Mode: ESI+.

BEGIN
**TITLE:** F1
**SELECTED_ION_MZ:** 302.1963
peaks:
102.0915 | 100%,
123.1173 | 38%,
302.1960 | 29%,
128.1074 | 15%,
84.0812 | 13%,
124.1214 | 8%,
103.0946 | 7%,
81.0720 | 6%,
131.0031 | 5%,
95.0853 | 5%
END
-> Tentatively CC1(C)CC(OC(=O)CCC(=O)O)CC(C)(C)N1CCO (C15H27NO5, [M+H]+). RT = 53 s.
Ranked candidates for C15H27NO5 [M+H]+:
- CC1(C)CC(OC(=O)CCC(=O)O)CC(C)(C)N1CCO, p=0.65
- CC1(C)CC(O)CC(C)(C)N1CCOC(=O)CCC(=O)O, p=0.05
- CCON1C(C)(C)CC(OC(=O)CCC(=O)O)CC1(C)C, p=0.04
- CC(O)N1C(C)(C)CC(OC(=O)CCC(=O)O)CC1(C)C, p=0.03
- something else, p=0.23
Peaks:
- m/z 84.0812 C5H10N+
- m/z 95.0853 C7H11+
- m/z 102.0915 C5H12NO+
- m/z 123.1173 C9H15+ loss of C6H13NO5
- m/z 128.1074 C7H14NO+ loss of C8H14O4
- m/z 302.1960 precursor

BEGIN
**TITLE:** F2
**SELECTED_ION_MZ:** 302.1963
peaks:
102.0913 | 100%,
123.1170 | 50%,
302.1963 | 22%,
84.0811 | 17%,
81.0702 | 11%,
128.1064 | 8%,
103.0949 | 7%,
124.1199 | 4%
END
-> Tentatively CC1(C)CC(OC(=O)CCC(=O)O)CC(C)(C)N1CCO (C15H27NO5, [M+H]+). RT = 63 s.
Ranked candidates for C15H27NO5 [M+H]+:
- CC1(C)CC(OC(=O)CCC(=O)O)CC(C)(C)N1CCO, p=0.65
- CC1(C)CC(O)CC(C)(C)N1CCOC(=O)CCC(=O)O, p=0.05
- CCON1C(C)(C)CC(OC(=O)CCC(=O)O)CC1(C)C, p=0.04
- CC(O)N1C(C)(C)CC(OC(=O)CCC(=O)O)CC1(C)C, p=0.03
- something else, p=0.23
Peaks:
- m/z 81.0702 C6H9+
- m/z 84.0811 C5H10N+
- m/z 102.0913 C5H12NO+
- m/z 123.1170 C9H15+ loss of C6H13NO5
- m/z 128.1064 C7H14NO+ loss of C8H14O4
- m/z 302.1963 precursor

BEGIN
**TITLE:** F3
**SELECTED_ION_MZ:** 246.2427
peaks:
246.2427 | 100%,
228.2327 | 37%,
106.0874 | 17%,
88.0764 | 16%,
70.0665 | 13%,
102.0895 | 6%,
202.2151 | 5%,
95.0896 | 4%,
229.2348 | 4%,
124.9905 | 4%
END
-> The ion is C14H32NO2+. A better scan would help confirm this. RT = 275 s.
Peaks:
- m/z 228.2327 C14H30NO+ loss of H2O
- m/z 246.2427 precursor

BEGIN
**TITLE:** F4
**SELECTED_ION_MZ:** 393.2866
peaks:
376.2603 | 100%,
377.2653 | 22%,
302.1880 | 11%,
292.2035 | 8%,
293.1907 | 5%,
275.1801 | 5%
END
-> Tentatively CC(C)(C)C(=O)Nc1cc(NC(=O)C(C)(C)C)cc(NC(=O)C(C)(C)C)c1 (C21H33N3O3, [M+NH4]+). Class: Benzene and substituted derivatives. RT = 333 s.
Ranked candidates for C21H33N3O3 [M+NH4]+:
- CC(C)(C)C(=O)Nc1cc(NC(=O)C(C)(C)C)cc(NC(=O)C(C)(C)C)c1, p=0.67
- N-[3,5-bis(2-methylbutanoylamino)phenyl]-2-methylbutanamide, CCC(C)C(=O)Nc1cc(NC(=O)C(C)CC)cc(NC(=O)C(C)CC)c1, p=0.05
- something else, p=0.28
Peaks:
- m/z 292.2035 C16H26N3O2+ loss of C5H11NO
- m/z 302.1880 C19H26O3+•
- m/z 376.2603 C21H34N3O3+ loss of NH3

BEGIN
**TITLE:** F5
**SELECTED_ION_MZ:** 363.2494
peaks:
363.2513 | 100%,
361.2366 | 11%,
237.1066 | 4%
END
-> Ion formula probably C20H36NaO4+. A better scan would help confirm this. RT = 337 s

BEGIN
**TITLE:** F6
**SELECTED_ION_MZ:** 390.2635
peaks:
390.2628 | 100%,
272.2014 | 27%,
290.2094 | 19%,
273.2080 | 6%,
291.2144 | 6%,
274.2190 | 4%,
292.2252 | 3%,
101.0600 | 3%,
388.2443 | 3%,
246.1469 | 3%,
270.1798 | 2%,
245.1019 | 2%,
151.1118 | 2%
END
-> The ion is C23H36NO4+. A better scan would help confirm this. RT = 271 s.
Peaks:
- m/z 101.0600 C5H9O2+
- m/z 151.1118 C10H15O+
- m/z 272.2014 C18H26NO+ loss of C5H10O3
- m/z 273.2080 C15H29O4+ loss of C8H7N
- m/z 390.2628 precursor

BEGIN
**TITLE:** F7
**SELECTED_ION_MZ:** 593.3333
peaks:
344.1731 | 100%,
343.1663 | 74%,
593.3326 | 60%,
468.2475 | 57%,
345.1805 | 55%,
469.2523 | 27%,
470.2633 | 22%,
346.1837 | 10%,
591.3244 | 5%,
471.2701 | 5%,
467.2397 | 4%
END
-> Likely formula C33H44N4O6 ([M+H]+, ion C33H45N4O6+). Class: Tetrapyrroles and derivatives. RT = 249 s.
Ranked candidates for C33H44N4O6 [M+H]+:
- CCC1=C(C)C(=O)NC1CC1=NC(=Cc2[nH]c(CC3NC(=O)C(CC)C3C)c(C)c2CCC(=O)O)C(CCC(=O)O)=C1C (in silico), p=0.12
- CCC=C(C)C(Cc1[nH]c(C=C2N=C(CC3NC(=O)C(C)=C3CC)C(C)=C2CCC(=O)O)c(CCC(=O)O)c1C)NC=O, p=0.04
- something else, p=0.84
Peaks:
- m/z 343.1663 C19H23N2O4+
- m/z 344.1731 C19H24N2O4+•
- m/z 345.1805 C19H25N2O4+
- m/z 470.2633 C26H36N3O5+ loss of C7H9NO
- m/z 593.3326 precursor

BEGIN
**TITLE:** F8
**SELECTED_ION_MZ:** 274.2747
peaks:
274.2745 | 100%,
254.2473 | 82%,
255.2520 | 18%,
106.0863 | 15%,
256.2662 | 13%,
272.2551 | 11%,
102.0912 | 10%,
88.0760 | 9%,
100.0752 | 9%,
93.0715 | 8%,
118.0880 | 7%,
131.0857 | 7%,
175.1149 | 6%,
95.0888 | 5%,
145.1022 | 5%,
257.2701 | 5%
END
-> The ion is C16H36NO2+. RT = 321 s

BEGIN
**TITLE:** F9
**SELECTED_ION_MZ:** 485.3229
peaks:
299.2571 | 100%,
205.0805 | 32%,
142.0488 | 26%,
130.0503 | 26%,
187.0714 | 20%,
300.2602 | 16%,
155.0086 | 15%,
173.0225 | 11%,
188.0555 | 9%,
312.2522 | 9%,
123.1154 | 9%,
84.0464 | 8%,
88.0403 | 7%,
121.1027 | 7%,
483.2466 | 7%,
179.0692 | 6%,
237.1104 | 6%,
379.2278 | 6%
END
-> Likely formula C25H44N2O7 ([M+H]+, ion C25H45N2O7+). Class: Carboxylic acids and derivatives. A better scan would help confirm this. RT = 365 s.
Peaks:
- m/z 88.0403 C3H6NO2+
- m/z 130.0503 C5H8NO3+
- m/z 155.0086 C5H3N2O4+
- m/z 187.0714 C7H11N2O4+
- m/z 188.0555 C7H10NO5+
- m/z 299.2571 C18H35O3+ loss of C7H10N2O4
- m/z 312.2522 C18H34NO3+ loss of C7H11NO4

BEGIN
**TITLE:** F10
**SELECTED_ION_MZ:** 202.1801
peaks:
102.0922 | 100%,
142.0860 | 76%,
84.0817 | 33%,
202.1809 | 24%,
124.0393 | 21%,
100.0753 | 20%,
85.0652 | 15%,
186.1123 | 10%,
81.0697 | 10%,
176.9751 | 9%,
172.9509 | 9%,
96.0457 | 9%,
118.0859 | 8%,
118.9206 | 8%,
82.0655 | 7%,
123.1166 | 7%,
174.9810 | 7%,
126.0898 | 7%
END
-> Likely formula C11H23NO2 ([M+H]+, ion C11H24NO2+). RT = 17 s.
Ranked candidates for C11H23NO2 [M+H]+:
- 4-Hydroxy-1-(2-hydroxyethyl)-2,2,6,6-tetramethylpiperidine, CC1(C)CC(O)CC(C)(C)N1CCO, p=0.15
- something else, p=0.85
Peaks:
- m/z 81.0697 C6H9+ loss of C5H15NO2
- m/z 82.0655 C5H8N+ loss of C6H16O2
- m/z 84.0817 C5H10N+ loss of C6H14O2
- m/z 85.0652 C5H9O+ loss of C6H15NO
- m/z 100.0753 C5H10NO+ loss of C6H14O
- m/z 102.0922 C5H12NO+ loss of C6H12O
- m/z 118.0859 C5H12NO2+ loss of C6H12
- m/z 123.1166 C9H15+ loss of C2H9NO2
- m/z 202.1809 precursor

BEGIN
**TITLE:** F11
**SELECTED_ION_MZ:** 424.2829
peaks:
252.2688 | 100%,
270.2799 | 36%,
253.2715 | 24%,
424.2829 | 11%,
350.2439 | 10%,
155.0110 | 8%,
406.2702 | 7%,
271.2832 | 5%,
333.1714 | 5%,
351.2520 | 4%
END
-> Likely formula C20H42NO6P ([M+H]+, ion C20H43NO6P+). Class: Glycerophospholipids. RT = 374 s.
Peaks:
- m/z 155.0110 C3H8O5P+
- m/z 252.2688 C17H34N+ loss of C3H9O6P
- m/z 270.2799 C17H36NO+ loss of C3H7O5P
- m/z 406.2702 C20H41NO5P+ loss of H2O
- m/z 424.2829 precursor

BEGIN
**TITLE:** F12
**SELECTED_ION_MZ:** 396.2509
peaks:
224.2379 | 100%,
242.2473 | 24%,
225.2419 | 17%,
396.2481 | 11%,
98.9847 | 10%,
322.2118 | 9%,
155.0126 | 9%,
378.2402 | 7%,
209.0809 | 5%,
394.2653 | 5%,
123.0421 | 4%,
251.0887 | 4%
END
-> Likely formula C18H38NO6P ([M+H]+, ion C18H39NO6P+). RT = 339 s.
Peaks:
- m/z 98.9847 H4O4P+
- m/z 224.2379 C15H30N+ loss of C3H9O6P
- m/z 242.2473 C15H32NO+ loss of C3H7O5P
- m/z 378.2402 C18H37NO5P+ loss of H2O
- m/z 396.2481 precursor

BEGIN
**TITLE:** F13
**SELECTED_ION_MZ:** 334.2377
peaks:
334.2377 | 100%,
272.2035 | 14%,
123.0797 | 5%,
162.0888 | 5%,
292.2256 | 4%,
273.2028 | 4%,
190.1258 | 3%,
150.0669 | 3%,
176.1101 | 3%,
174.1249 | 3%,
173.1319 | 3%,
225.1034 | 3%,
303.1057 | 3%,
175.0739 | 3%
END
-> Ion formula probably C20H32NO3+. RT = 260 s

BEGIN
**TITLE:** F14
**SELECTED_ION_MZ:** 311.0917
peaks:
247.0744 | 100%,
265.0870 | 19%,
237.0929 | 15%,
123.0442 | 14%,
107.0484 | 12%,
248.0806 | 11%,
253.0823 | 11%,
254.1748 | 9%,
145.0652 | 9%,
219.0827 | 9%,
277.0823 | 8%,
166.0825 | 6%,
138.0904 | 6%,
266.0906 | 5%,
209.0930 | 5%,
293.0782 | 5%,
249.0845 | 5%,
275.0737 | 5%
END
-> The ion is C18H15O5+. RT = 209 s

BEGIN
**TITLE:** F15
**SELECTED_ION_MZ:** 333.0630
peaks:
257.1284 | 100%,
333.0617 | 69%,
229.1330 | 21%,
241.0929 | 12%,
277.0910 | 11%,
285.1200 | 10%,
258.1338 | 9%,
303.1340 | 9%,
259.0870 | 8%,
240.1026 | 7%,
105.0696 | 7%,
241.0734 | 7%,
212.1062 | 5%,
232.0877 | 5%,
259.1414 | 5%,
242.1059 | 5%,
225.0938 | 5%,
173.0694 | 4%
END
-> The ion is C12H14N4NaO4S+. This ion alone may not settle the call. Some main peaks are unassigned, so the spectrum may be mixed. RT = 235 s

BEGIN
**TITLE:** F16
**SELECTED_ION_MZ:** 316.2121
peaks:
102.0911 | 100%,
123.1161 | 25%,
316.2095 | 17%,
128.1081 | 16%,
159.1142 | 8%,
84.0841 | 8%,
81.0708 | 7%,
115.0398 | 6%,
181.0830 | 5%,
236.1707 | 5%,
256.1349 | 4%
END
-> Likely formula C16H29NO5 ([M+H]+, ion C16H30NO5+). Class: Fatty Acyls. RT = 153 s.
Ranked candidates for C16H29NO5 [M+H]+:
- COC(=O)CCC(=O)OCCN1C(C)(C)CC(O)CC1(C)C, p=0.11
- CC1(C)CC(OC(=O)CCCC(=O)O)CC(C)(C)N1CCO (in silico), p=0.03
- COC(=O)CCC(=O)OC1CC(C)(C)N(CCO)C(C)(C)C1 (in silico), p=0.03
- something else, p=0.83
Peaks:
- m/z 81.0708 C6H9+
- m/z 102.0911 C5H12NO+
- m/z 115.0398 C5H7O3+
- m/z 123.1161 C9H15+ loss of C7H15NO5
- m/z 128.1081 C7H14NO+ loss of C9H16O4
- m/z 316.2095 precursor

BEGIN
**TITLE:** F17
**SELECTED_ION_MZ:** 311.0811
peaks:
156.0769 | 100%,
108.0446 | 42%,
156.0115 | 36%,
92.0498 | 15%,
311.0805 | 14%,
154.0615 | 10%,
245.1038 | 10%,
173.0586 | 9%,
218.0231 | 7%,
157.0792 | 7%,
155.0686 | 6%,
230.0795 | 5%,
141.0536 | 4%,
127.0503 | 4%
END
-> [M+H]+ of C12H14N4O4S, probably Sulfadimethoxine, COc1cc(NS(=O)(=O)c2ccc(N)cc2)nc(OC)n1. Class: Benzene and substituted derivatives. RT = 236 s.
Ranked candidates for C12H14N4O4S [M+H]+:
- Sulfadimethoxine, COc1cc(NS(=O)(=O)c2ccc(N)cc2)nc(OC)n1, p=0.79
- sulphamoprine, COc1cc(OC)nc(NS(=O)(=O)c2ccc(N)cc2)n1, p=0.09
- Sulfadoxine, COc1ncnc(NS(=O)(=O)c2ccc(N)cc2)c1OC, p=0.05
- something else, p=0.07
Peaks:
- m/z 92.0498 C6H6N+
- m/z 108.0446 C6H6NO+
- m/z 127.0503 C5H7N2O2+ loss of C7H8N2O2S
- m/z 154.0615 C6H8N3O2+ loss of C6H7NO2S
- m/z 156.0115 C6H6NO2S+ loss of C6H9N3O2
- m/z 156.0769 C6H10N3O2+ loss of C6H5NO2S
- m/z 218.0231 C6H8N3O4S+ loss of C6H7N
- m/z 245.1038 C12H13N4O2+ loss of H2O2S
- m/z 311.0805 precursor

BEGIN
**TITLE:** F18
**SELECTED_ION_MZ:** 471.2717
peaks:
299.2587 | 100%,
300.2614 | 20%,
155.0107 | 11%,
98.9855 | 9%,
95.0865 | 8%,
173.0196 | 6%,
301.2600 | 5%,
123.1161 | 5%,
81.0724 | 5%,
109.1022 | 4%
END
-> A weak lead: LPG 15:0, C21H43O9P, [M+H]+. A better scan would help confirm this. RT = 379 s.
Peaks:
- m/z 95.0865 C7H11+
- m/z 109.1022 C8H13+
- m/z 123.1161 C9H15+
- m/z 155.0107 C3H8O5P+
- m/z 299.2587 C18H35O3+ loss of C3H9O6P

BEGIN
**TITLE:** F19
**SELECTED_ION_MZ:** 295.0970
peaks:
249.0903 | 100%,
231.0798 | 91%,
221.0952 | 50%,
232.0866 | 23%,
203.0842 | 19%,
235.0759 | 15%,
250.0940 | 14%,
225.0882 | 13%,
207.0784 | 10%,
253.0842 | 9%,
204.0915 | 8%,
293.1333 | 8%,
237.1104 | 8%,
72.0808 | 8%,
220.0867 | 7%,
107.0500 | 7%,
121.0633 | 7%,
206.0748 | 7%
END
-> The ion is C18H15O4+. A better scan would help confirm this. RT = 219 s.
Peaks:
- m/z 107.0500 C7H7O+ loss of C11H8O3
- m/z 231.0798 C17H11O+ loss of CH2O2 + H2O
- m/z 235.0759 C16H11O2+ loss of C2H4O2
- m/z 249.0903 C17H13O2+ loss of CH2O2

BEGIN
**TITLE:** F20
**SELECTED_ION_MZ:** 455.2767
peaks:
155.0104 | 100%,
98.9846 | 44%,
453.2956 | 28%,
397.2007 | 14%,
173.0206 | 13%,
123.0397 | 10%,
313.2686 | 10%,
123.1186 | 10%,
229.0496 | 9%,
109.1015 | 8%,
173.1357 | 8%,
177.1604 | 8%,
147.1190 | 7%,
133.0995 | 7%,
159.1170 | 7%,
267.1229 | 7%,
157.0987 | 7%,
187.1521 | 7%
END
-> Likely formula C21H43O8P ([M+H]+, ion C21H44O8P+). Class: Glycerophospholipids. A better scan would help confirm this. RT = 390 s.
Peaks:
- m/z 98.9846 H4O4P+
- m/z 109.1015 C8H13+
- m/z 155.0104 C3H8O5P+
- m/z 159.1170 C12H15+
- m/z 173.0206 C3H10O6P+
- m/z 397.2007 C17H34O8P+ loss of C4H10

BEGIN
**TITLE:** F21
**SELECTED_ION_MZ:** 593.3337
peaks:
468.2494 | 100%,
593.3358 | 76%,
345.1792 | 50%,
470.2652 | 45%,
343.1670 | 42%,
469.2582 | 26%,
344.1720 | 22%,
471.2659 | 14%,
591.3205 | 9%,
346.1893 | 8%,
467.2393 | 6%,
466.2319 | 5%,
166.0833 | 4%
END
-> Likely formula C33H44N4O6 ([M+H]+, ion C33H45N4O6+). Class: Tetrapyrroles and derivatives. RT = 249 s.
Ranked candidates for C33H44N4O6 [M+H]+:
- CCC1=C(C)C(=O)NC1CC1=NC(=Cc2[nH]c(CC3NC(=O)C(CC)C3C)c(C)c2CCC(=O)O)C(CCC(=O)O)=C1C (in silico), p=0.12
- CCC=C(C)C(Cc1[nH]c(C=C2N=C(CC3NC(=O)C(C)=C3CC)C(C)=C2CCC(=O)O)c(CCC(=O)O)c1C)NC=O, p=0.04
- something else, p=0.84
Peaks:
- m/z 166.0833 C4H12N3O4+
- m/z 343.1670 C19H23N2O4+
- m/z 344.1720 C19H24N2O4+•
- m/z 345.1792 C14H25N4O6+
- m/z 468.2494 C26H34N3O5+ loss of C7H11NO
- m/z 469.2582 C28H37O6+ loss of C5H8N4
- m/z 470.2652 C26H36N3O5+ loss of C7H9NO
- m/z 593.3358 precursor

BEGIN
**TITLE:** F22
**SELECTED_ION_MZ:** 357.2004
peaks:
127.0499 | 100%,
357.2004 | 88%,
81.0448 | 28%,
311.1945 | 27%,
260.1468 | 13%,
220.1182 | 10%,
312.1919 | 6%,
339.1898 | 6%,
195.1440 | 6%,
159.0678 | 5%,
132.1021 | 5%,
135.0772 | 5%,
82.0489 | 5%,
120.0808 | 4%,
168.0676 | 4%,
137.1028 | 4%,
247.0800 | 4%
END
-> Neutral losses: CH2O2 to 311.1945. Fragments with one fitting formula: 127.0499 C5H7N2O2+, 81.0448 C4H5N2+. Formula: undetermined. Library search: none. RT = 173 s

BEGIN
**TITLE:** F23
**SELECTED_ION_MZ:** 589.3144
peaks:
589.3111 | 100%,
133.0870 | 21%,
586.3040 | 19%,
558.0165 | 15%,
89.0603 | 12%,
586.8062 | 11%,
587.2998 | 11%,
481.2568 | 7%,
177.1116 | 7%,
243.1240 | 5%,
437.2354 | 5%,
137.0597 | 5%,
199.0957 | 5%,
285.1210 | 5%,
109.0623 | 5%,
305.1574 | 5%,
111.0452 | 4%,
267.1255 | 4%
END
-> Fragments with one fitting formula: 133.0870 C6H13O3+, 111.0452 C6H7O2+, 89.0603 C4H9O2+. Commonly read as 133.0870 (polyethylene glycol unit), 89.0603 (polyethylene glycol unit), though other structures fit. Formula: undetermined. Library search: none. RT = 232 s

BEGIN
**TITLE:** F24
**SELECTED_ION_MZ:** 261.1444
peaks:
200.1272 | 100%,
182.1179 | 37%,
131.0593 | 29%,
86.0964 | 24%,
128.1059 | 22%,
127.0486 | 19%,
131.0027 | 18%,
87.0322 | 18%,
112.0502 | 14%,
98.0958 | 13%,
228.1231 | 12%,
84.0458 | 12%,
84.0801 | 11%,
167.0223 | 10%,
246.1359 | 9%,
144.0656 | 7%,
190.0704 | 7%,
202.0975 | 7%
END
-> Fragments with one fitting formula: 144.0656 C6H10NO3+, 112.0502 C4H6N3O+, 98.0958 C6H12N+, 86.0964 C5H12N+, 84.0801 C5H10N+. Commonly read as 86.0964 (leucine or isoleucine immonium), though other structures fit. Formula: undetermined. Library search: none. RT = 27 s

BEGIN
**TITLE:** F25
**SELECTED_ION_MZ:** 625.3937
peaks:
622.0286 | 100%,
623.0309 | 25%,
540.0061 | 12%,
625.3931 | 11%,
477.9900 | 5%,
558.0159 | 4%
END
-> Ion formula probably C34H57O10+. This spectrum alone may not be enough to confirm it. Some main peaks are unassigned, so the spectrum may be mixed. RT = 399 s

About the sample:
Species: Rhinoceros unicornis
MS platform: maXis
Study design: Fecal extracts from rhinoceros were analysed by LC-MS/MS before and after fecal microbiota transplant (FMT).
Method: maXis C18 UHPLC positive
Extract: methanol
Material: feces
Study: SD Zoo - Rhino FMT - Maxis
Tags: Rhino, fecal
